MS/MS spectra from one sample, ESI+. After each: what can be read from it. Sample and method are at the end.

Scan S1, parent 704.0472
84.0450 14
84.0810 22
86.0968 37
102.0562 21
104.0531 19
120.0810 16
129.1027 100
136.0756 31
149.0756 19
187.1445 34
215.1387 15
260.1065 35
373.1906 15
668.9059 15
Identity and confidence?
Low-mass fragments fit 102.0562 C4H8NO2+, 86.0968 C5H12N+, 84.0810 C5H10N+. Possible markers: 86.0968 (leucine or isoleucine immonium), 84.0810 (lysine or pipecolate immonium). Observed at 238 s.

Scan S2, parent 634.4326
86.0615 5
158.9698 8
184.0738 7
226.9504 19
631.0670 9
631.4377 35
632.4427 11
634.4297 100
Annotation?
Best ion formula, uncertain: C36H60NO8+. This ion alone may not settle the call. Observed at 496 s.

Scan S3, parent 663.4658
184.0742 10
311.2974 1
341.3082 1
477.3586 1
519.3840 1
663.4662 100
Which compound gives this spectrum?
Ranked ion formulas (unconfirmed): C42H63O6+ 0.08. Observed at 448 s.

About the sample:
Species: Mus musculus
Mass spectrometer: impact
Preparation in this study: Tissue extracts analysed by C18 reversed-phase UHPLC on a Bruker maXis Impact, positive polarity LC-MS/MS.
Material: uterus
Treatment: Trichomonas colonization
Method: C18 RP-UHPLC positive maXis Impact
Tags: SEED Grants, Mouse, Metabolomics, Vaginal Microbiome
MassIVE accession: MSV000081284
